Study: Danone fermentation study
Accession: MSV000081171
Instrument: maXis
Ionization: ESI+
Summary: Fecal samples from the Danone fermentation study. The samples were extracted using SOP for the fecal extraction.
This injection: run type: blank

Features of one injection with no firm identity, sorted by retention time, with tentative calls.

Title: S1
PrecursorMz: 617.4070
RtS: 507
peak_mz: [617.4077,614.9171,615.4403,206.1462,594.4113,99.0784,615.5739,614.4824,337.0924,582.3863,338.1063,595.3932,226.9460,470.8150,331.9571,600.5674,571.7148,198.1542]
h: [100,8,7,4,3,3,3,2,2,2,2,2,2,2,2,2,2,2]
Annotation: Best ion formula, uncertain: C36H57O8+. This scan alone may not settle the call.

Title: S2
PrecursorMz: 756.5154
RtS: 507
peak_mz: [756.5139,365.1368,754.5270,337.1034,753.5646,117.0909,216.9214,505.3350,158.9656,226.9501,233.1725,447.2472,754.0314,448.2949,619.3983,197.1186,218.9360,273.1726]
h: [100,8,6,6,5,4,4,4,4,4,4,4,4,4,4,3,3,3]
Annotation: Best ion formula, uncertain: C41H75NO9P+. This scan alone may not settle the call.

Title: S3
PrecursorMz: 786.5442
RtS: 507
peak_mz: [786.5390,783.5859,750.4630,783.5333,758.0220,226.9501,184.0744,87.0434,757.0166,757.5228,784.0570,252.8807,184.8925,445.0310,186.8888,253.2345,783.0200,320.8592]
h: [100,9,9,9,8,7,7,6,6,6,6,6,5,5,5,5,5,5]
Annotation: Best ion formula, uncertain: C46H77NO7P+.

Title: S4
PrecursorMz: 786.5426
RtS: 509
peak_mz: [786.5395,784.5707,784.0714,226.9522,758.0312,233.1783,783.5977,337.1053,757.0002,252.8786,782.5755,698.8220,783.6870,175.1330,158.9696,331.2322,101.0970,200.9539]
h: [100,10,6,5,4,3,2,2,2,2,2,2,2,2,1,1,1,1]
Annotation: Best ion formula, uncertain: C46H77NO7P+. This scan alone may not settle the call.

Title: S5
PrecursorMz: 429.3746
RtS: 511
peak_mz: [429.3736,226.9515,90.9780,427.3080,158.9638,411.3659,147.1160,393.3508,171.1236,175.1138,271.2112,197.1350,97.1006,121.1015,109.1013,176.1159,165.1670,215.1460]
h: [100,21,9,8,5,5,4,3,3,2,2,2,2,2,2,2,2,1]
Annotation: Ion formula C29H49O2+; adduct and structure open. This scan alone may not settle the call.

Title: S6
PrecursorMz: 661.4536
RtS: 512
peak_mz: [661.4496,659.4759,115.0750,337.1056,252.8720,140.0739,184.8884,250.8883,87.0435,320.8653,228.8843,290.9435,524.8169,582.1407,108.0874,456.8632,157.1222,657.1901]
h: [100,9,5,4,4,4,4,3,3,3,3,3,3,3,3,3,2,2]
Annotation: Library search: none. No formula scored well. Fragments with one fitting formula: 157.1222 C9H17O2+, 87.0435 C4H7O2+.

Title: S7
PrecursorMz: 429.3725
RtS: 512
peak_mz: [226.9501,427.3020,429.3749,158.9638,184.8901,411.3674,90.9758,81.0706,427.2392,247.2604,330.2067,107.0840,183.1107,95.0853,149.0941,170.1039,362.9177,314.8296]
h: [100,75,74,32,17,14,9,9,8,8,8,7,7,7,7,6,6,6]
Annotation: Best ion formula, uncertain: C29H49O2+. Some main peaks are unassigned, so the spectrum may be mixed.

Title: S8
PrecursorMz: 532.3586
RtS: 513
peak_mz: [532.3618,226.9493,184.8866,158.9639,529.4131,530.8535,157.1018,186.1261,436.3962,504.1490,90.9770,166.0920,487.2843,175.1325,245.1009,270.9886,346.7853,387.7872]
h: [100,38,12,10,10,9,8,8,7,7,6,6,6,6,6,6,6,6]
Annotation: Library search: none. No formula scored well. Fragments with one fitting formula: 157.1018 C12H13+.

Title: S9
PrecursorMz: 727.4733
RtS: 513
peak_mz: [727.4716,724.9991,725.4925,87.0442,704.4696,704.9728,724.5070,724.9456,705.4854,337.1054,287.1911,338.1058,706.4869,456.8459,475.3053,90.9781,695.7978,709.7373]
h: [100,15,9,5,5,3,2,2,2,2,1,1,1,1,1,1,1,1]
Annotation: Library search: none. No formula scored well. Fragments with one fitting formula: 87.0442 C4H7O2+.

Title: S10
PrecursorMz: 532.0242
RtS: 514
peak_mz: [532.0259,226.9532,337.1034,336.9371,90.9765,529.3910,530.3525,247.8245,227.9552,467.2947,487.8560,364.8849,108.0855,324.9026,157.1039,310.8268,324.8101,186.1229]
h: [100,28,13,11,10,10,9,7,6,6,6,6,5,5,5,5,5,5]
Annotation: Likely inorganic or metal-containing ion.

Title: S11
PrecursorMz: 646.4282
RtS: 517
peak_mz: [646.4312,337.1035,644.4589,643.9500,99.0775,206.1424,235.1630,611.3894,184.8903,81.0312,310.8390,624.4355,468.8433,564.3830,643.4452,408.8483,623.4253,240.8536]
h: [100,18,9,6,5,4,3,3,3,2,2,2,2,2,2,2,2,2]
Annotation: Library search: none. No formula scored well. Losses from the precursor: H2O + NH3 to 611.3894.

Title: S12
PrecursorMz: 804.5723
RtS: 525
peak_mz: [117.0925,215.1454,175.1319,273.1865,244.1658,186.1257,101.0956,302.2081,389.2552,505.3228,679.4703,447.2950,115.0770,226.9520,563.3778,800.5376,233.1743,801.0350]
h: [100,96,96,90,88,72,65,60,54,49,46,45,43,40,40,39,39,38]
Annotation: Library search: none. No formula scored well.

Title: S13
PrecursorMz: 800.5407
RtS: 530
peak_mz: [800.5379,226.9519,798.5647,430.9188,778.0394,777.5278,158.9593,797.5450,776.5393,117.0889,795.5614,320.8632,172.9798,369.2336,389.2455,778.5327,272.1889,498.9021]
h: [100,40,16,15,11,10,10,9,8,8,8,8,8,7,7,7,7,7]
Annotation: Best ion formula, uncertain: C43H79NO10P+. This scan alone may not settle the call.

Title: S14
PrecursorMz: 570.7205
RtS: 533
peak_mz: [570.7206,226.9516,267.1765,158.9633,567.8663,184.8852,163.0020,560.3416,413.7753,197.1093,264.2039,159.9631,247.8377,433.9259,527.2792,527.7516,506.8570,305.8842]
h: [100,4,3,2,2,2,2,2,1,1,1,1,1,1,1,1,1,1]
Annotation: Likely inorganic or metal-containing ion.

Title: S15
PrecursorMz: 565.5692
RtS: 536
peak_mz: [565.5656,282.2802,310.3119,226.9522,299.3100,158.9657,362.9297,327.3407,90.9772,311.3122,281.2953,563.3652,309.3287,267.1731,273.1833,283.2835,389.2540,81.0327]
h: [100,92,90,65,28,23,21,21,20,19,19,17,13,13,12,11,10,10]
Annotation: Likely N-[2-(hexadecanoylamino)ethyl]octadecanamide, CCCCCCCCCCCCCCCCCC(=O)NCCNC(=O)CCCCCCCCCCCCCCC or a close isomer (C36H72N2O2, [M+H]+).

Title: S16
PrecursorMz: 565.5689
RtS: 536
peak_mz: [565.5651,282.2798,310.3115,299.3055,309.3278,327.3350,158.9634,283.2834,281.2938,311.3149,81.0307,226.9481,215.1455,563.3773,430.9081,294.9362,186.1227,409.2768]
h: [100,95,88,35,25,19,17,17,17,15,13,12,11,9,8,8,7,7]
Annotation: Likely N-[2-(hexadecanoylamino)ethyl]octadecanamide, CCCCCCCCCCCCCCCCCC(=O)NCCNC(=O)CCCCCCCCCCCCCCC or a close isomer (C36H72N2O2, [M+H]+). Class: Fatty Acyls. This scan alone may not settle the call.
Peaks:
- 565.5651 C36H73N2O2+ precursor
- 327.3350 C20H43N2O+
- 310.3115 C20H40NO+
- 309.3278 C20H41N2+
- 299.3055 C18H39N2O+
- 282.2798 C18H36NO+
- 281.2938 C18H37N2+
Structure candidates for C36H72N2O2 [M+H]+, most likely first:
- N-[2-(hexadecanoylamino)ethyl]octadecanamide, CCCCCCCCCCCCCCCCCC(=O)NCCNC(=O)CCCCCCCCCCCCCCC: 71%
- none of these: 29%

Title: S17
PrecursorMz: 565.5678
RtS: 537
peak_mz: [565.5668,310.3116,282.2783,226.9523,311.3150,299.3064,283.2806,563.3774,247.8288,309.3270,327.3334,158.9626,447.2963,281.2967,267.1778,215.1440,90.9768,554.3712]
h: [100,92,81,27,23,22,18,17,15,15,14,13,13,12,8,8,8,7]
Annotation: Best ion formula, uncertain: C36H73N2O2+.
Peaks:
- 565.5668 C36H73N2O2+ precursor
- 310.3116 C20H40NO+
- 309.3270 C20H41N2+
- 299.3064 C18H39N2O+
- 282.2783 C18H36NO+
Structure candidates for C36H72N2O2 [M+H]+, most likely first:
- N-[2-(hexadecanoylamino)ethyl]octadecanamide, CCCCCCCCCCCCCCCCCC(=O)NCCNC(=O)CCCCCCCCCCCCCCC: 31%
- N-[4-(hexadecanoylamino)butyl]hexadecanamide, CCCCCCCCCCCCCCCC(=O)NCCCCNC(=O)CCCCCCCCCCCCCCC: 10%
- none of these: 59%

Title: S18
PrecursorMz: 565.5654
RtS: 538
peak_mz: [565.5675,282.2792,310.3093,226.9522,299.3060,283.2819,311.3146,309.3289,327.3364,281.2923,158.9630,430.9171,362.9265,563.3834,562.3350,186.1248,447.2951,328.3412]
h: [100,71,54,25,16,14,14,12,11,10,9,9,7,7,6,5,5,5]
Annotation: Likely N-[2-(hexadecanoylamino)ethyl]octadecanamide, CCCCCCCCCCCCCCCCCC(=O)NCCNC(=O)CCCCCCCCCCCCCCC or a close isomer (C36H72N2O2, [M+H]+). Class: Fatty Acyls. This scan alone may not settle the call.
Peaks:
- 565.5675 C36H73N2O2+ precursor
- 327.3364 C20H43N2O+
- 310.3093 C20H40NO+
- 299.3060 C18H39N2O+
- 282.2792 C18H36NO+
Structure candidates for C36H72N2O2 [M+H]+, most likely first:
- N-[2-(hexadecanoylamino)ethyl]octadecanamide, CCCCCCCCCCCCCCCCCC(=O)NCCNC(=O)CCCCCCCCCCCCCCC: 71%
- none of these: 29%

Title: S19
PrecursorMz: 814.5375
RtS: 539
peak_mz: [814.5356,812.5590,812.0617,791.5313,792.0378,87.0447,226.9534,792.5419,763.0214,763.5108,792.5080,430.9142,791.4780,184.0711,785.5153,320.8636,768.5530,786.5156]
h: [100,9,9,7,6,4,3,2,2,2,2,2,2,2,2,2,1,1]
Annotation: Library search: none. No formula scored well. Fragments with one fitting formula: 87.0447 C4H7O2+.

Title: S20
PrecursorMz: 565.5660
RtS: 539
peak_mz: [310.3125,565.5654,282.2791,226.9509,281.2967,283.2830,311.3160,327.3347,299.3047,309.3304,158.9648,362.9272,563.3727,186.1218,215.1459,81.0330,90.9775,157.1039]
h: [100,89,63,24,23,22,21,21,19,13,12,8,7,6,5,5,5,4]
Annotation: Ion formula C36H73N2O2+; adduct and structure open. This scan alone may not settle the call.

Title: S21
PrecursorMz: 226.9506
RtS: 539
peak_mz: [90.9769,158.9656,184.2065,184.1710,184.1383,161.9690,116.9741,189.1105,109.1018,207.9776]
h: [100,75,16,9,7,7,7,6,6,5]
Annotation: Likely inorganic or metal-containing ion.

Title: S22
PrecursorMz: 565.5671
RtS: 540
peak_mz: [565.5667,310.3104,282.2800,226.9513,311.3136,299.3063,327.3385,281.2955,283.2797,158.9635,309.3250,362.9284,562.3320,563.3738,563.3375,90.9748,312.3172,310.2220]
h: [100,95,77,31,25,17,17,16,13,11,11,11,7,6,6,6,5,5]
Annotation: Likely N-[2-(hexadecanoylamino)ethyl]octadecanamide, CCCCCCCCCCCCCCCCCC(=O)NCCNC(=O)CCCCCCCCCCCCCCC or a close isomer (C36H72N2O2, [M+H]+). Class: Fatty Acyls. This scan alone may not settle the call.
Peaks:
- 565.5667 C36H73N2O2+ precursor
- 310.3104 C20H40NO+
- 309.3250 C20H41N2+
- 299.3063 C18H39N2O+
- 282.2800 C18H36NO+
- 281.2955 C18H37N2+
Structure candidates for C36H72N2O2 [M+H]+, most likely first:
- N-[2-(hexadecanoylamino)ethyl]octadecanamide, CCCCCCCCCCCCCCCCCC(=O)NCCNC(=O)CCCCCCCCCCCCCCC: 71%
- none of these: 29%

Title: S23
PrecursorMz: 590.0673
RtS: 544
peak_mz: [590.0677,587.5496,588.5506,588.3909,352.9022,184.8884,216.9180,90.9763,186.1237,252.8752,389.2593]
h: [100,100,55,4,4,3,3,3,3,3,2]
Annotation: Likely inorganic or metal-containing ion. This scan alone may not settle the call.

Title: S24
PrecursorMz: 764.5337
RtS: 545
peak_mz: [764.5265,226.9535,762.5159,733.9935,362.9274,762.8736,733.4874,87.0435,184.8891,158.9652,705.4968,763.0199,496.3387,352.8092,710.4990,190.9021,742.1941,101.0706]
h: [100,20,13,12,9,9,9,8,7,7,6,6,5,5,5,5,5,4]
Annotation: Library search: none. No formula scored well. Losses from the precursor: 3 H2O to 710.4990. Fragments with one fitting formula: 101.0706 C4H9N2O+, 87.0435 C4H7O2+.

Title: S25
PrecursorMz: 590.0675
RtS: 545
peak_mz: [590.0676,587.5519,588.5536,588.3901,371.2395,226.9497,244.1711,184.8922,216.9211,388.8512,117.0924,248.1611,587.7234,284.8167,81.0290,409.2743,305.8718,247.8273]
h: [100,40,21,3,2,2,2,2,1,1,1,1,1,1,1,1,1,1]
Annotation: Likely inorganic or metal-containing ion. This scan alone may not settle the call.
